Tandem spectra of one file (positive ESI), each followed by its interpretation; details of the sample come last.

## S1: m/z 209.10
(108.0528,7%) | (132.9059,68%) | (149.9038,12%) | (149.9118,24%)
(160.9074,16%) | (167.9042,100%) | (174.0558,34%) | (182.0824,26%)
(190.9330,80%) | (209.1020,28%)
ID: Reads as inorganic or metal-containing ion. This scan alone may not settle the call. Eluted at 1.6 min.

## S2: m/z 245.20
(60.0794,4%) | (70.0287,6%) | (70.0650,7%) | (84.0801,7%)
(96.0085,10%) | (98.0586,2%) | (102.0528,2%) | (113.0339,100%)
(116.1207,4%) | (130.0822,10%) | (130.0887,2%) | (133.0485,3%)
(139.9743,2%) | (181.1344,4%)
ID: Reads as inorganic or metal-containing ion. This scan alone may not settle the call. Eluted at 1.6 min.

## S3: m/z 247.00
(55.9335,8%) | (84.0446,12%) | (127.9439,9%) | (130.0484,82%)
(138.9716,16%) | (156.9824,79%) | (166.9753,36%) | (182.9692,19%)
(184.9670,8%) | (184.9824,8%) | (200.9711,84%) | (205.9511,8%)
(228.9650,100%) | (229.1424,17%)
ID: Reads as inorganic or metal-containing ion. Eluted at 1.6 min.

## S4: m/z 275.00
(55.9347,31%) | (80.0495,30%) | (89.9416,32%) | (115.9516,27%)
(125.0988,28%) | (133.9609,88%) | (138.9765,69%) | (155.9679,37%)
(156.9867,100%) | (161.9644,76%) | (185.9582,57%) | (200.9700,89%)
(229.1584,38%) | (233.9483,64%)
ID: Reads as inorganic or metal-containing ion. This scan alone may not settle the call. Eluted at 1.6 min.

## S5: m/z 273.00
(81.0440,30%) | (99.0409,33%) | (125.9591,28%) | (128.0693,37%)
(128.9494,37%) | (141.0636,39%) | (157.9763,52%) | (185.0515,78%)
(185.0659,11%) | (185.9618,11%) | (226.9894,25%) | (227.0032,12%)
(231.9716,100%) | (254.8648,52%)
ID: Reads as inorganic or metal-containing ion. This scan alone may not settle the call. Eluted at 1.6 min.

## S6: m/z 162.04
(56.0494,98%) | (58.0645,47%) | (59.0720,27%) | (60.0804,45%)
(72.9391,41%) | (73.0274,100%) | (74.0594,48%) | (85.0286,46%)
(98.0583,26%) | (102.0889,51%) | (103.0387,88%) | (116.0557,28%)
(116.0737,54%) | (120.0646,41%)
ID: By mass alone: 103.0387 C4H7O3+, 85.0286 C4H5O2+, 56.0494 C3H6N+. Possible markers: 85.0286 (the acylcarnitine marker). No formula scored well. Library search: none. Eluted at 1.6 min.

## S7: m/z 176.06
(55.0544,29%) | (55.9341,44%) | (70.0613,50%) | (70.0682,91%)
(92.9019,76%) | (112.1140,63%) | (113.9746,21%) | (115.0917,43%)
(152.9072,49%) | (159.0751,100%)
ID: Reads as inorganic or metal-containing ion. This scan alone may not settle the call. Eluted at 1.6 min.

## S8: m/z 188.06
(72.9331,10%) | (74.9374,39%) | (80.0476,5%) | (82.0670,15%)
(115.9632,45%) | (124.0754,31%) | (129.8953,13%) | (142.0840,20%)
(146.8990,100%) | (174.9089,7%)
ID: Reads as inorganic or metal-containing ion. This scan alone may not settle the call. Eluted at 1.6 min.

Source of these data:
Sample origin: Mus musculus
Mass spectrometer: ABI Sciex 5600 TripleTOF
Genotype: wild type
Material: serum
Treatment: none (chow diet)
Sample: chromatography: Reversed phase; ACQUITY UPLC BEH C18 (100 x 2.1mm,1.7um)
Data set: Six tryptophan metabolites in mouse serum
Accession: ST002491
